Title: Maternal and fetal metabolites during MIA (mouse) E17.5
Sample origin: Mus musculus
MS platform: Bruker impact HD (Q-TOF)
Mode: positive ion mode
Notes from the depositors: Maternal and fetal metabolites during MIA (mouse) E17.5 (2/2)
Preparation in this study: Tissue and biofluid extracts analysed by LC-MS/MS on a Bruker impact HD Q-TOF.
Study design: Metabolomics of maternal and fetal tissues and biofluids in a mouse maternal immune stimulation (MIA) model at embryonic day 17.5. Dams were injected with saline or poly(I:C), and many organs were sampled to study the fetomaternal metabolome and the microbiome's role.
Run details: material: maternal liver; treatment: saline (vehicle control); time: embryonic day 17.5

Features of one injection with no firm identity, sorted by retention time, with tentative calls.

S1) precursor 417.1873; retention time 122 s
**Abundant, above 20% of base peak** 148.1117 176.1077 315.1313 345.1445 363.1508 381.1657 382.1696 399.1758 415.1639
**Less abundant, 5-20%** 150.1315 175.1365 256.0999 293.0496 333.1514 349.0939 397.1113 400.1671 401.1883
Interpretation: Precursor loses H2O to 399.1758, 2 H2O to 381.1657. Fragments with one fitting formula: 148.1117 C10H14N+.

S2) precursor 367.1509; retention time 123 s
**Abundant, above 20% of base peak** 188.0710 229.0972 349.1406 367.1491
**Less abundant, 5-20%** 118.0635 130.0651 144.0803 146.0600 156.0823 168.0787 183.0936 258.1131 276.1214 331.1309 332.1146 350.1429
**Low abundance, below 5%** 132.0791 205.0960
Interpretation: [M+H]+ of C17H22N2O7; probably 1-beta-D-Glucopyranosyl-L-tryptophan, NC(Cc1cn(C2OC(CO)C(O)C(O)C2O)c2ccccc12)C(=O)O or a near isomer. Estimated probability 0.82.
Ranked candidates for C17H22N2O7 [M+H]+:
Tryptophan 2-C-mannoside, NC(Cc1c(C2OC(CO)C(O)C(O)C2O)[nH]c2ccccc12)C(=O)O: 0.30
1-beta-D-Glucopyranosyl-L-tryptophan, NC(Cc1cn(C2OC(CO)C(O)C(O)C2O)c2ccccc12)C(=O)O: 0.22
O=C(O)C1Cc2c([nH]c3ccccc23)C(C(O)C(O)C(O)C(O)CO)N1: 0.03
other: 0.45
Annotated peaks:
130.0651: C9H8N+
144.0803: C10H10N+
146.0600: C9H8NO+
188.0710: C11H10NO2+ loss of C6H13NO5
229.0972: C13H13N2O2+ loss of C4H10O5
258.1131: C15H16NO3+ loss of C2H7NO4
331.1309: C17H19N2O5+ loss of 2 H2O
332.1146: C17H18NO6+ loss of H2O + NH3
349.1406: C17H21N2O6+ loss of H2O
367.1491: C17H23N2O7+ precursor

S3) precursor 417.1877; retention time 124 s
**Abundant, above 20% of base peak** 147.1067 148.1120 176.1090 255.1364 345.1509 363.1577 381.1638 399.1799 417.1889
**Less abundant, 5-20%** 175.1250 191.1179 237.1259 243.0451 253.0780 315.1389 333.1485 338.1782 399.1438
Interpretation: Fragments with one fitting formula: 148.1120 C10H14N+.

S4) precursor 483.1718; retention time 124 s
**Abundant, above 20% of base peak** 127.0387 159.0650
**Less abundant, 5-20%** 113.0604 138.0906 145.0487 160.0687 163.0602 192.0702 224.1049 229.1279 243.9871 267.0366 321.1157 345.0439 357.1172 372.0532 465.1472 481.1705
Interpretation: Precursor loses C12H20O10 to 159.0650. Fragments with one fitting formula: 113.0604 C6H9O2+.

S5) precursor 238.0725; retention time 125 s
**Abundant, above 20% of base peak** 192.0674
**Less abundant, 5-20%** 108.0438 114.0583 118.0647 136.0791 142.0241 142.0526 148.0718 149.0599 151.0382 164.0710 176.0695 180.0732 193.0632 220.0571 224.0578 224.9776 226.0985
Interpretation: Ion formula C11H12NO5+; adduct and structure open. A better scan would help confirm this.

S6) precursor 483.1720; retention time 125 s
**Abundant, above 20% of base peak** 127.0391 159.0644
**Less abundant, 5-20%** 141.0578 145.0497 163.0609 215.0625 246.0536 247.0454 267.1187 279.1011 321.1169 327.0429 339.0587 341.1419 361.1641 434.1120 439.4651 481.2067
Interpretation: Precursor loses C6H10O5 to 321.1169, C12H20O10 to 159.0644.

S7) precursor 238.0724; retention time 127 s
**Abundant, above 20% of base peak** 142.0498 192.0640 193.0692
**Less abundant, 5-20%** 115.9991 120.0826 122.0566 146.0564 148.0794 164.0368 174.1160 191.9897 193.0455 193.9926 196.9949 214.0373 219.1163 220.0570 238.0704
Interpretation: Ion formula C11H12NO5+; adduct and structure open. A better scan would help confirm this.

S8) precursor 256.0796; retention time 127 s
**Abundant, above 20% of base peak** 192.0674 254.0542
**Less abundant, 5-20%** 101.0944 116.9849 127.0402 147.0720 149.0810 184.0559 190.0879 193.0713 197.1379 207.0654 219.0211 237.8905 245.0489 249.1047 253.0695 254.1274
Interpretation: No confident match or formula.

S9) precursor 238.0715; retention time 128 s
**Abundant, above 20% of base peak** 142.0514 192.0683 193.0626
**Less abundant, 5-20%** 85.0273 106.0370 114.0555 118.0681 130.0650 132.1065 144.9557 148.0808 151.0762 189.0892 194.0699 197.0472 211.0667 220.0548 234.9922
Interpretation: Tentative composition C11H12NO5+. Some main peaks are unassigned, so the spectrum may be mixed.

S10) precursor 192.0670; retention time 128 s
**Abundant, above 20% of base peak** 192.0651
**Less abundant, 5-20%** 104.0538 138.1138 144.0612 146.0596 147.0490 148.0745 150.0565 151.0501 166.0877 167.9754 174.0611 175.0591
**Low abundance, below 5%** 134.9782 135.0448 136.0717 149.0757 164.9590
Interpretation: Tentative composition C10H10NO3+. A better scan would help confirm this.

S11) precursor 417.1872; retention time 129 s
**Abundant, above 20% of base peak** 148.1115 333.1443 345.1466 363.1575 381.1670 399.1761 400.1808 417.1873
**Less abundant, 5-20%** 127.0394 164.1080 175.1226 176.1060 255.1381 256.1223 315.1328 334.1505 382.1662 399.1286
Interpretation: Precursor loses H2O to 399.1761, 2 H2O to 381.1670. Fragments with one fitting formula: 164.1080 C10H14NO+, 127.0394 C6H7O3+.

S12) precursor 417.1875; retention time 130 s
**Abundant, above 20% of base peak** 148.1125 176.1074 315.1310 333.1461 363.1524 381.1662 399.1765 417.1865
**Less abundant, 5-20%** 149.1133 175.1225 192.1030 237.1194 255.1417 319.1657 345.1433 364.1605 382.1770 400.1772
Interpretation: Precursor loses H2O to 399.1765, 2 H2O to 381.1662. Tentative formulas, best first: C18H29N2O9+ (75% of fragment height). Top candidate: [M+H]+ of C18H28N2O9. Assuming C18H29N2O9+: peaks explained: 399.1765 C18H27N2O8+, 381.1662 C18H25N2O7+, 364.1605 C15H26NO9+, 345.1433 C18H21N2O5+, 333.1461 C17H21N2O5+, 319.1657 C17H23N2O4+, 192.1030 C11H14NO2+, 176.1074 C11H14NO+, 175.1225 C11H15N2+, 148.1125 C10H14N+.

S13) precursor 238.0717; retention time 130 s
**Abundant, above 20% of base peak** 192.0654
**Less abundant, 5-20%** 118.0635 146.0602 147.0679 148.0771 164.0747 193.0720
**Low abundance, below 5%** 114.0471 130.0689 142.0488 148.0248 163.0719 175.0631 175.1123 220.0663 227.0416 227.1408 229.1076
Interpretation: Ion C11H12NO5+, likely [M+H]+ of C11H11NO5; structure open. A better scan would help confirm this. Estimated probability 0.75.
Annotated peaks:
146.0602: C9H8NO+ loss of C2H4O4
147.0679: C9H9NO+•
192.0654: C10H10NO3+ loss of CH2O2

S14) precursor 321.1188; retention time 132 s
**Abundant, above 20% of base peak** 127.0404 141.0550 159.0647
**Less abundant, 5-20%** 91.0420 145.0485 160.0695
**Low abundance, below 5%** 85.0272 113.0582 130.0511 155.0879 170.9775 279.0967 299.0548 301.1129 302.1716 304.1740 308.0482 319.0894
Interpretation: Precursor loses C6H10O5 to 159.0647, C6H12O6 to 141.0550. Fragments with one fitting formula: 141.0550 C7H9O3+.

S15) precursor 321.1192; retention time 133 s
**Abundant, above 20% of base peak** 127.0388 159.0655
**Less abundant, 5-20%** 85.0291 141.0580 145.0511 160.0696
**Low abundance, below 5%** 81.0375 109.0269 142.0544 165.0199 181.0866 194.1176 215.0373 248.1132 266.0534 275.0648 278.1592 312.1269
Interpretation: Precursor loses C6H10O5 to 159.0655. Fragments with one fitting formula: 85.0291 C4H5O2+.

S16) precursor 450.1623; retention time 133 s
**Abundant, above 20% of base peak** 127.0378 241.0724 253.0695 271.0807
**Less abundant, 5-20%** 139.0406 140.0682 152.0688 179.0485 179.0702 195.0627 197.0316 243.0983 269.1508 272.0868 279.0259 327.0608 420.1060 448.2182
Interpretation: Tentative composition C18H28NO12+. A better scan would help confirm this.

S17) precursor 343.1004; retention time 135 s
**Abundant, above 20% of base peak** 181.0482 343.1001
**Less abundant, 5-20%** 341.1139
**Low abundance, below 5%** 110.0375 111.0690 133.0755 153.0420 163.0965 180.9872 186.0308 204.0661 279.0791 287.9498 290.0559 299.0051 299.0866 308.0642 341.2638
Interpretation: Ion formula C13H20NaO9+; adduct and structure open. Another ion of the same compound would help confirm this.

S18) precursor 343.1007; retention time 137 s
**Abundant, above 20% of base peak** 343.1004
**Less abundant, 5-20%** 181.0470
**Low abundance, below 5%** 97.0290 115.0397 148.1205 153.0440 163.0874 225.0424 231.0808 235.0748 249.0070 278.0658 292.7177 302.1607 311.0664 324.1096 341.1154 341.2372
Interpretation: Tentative composition C13H20NaO9+. Estimated probability 0.57.
Annotated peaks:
97.0290: C5H5O2+
115.0397: C5H7O3+
181.0470: C7H10NaO4+ loss of C6H10O5
343.1004: C13H20NaO9+ precursor

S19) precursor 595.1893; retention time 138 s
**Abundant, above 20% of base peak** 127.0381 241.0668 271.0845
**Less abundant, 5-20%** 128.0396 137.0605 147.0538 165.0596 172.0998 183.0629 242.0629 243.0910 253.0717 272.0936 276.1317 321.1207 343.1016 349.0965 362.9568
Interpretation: Precursor loses C12H20O10 to 271.0845. Fragments with one fitting formula: 137.0605 C8H9O2+.

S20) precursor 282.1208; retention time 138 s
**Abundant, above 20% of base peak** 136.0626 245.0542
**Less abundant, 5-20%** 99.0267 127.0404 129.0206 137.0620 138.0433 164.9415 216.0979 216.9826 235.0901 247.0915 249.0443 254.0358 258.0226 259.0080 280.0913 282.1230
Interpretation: Tentative composition C11H16N5O4+. Estimated probability 0.68.
Annotated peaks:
136.0626: C5H6N5+ loss of C6H10O4
138.0433: C6H6N2O2+•
216.0979: C8H14N3O4+ loss of C3H2N2
282.1230: C11H16N5O4+ precursor

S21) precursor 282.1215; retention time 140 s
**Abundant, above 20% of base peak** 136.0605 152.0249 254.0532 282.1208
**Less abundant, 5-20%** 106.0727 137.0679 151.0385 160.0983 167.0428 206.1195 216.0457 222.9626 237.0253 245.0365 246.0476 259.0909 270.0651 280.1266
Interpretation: Tentative composition C11H16N5O4+. A better scan would help confirm this.

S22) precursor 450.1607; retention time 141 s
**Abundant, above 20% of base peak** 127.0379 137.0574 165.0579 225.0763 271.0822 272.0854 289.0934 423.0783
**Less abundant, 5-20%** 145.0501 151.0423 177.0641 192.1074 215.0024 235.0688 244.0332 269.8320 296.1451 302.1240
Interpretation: Tentative composition C18H28NO12+. A better scan would help confirm this.

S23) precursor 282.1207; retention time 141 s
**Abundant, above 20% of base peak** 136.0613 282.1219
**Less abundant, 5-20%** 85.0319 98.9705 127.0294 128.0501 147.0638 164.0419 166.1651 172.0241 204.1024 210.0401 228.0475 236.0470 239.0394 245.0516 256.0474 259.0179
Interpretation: Ion C11H16N5O4+, likely [M+H]+ of C11H15N5O4; structure open. Estimated probability 0.72.
Annotated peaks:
128.0501: C9H6N+ loss of C2H10N4O4
282.1219: C11H16N5O4+ precursor

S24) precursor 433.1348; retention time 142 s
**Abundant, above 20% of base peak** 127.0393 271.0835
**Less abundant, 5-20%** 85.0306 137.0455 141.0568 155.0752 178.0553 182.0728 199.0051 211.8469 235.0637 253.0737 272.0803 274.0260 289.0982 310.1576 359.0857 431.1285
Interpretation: Ion C18H25O12+, likely [M+H]+ of C18H24O12; structure open.

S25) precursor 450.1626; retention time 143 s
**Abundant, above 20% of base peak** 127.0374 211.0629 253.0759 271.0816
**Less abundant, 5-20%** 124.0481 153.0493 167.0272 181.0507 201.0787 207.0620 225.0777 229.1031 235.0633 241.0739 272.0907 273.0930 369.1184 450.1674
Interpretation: Tentative composition C18H28NO12+. Estimated probability 0.83.
Annotated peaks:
181.0507: C9H9O4+
201.0787: C12H11NO2+•
211.0629: C13H9NO2+•
225.0777: C14H11NO2+•
235.0633: C15H9NO2+•
241.0739: C14H11NO3+•
271.0816: C12H15O7+ loss of C6H13NO5
272.0907: C12H16O7+•
369.1184: C17H21O9+ loss of CH7NO3
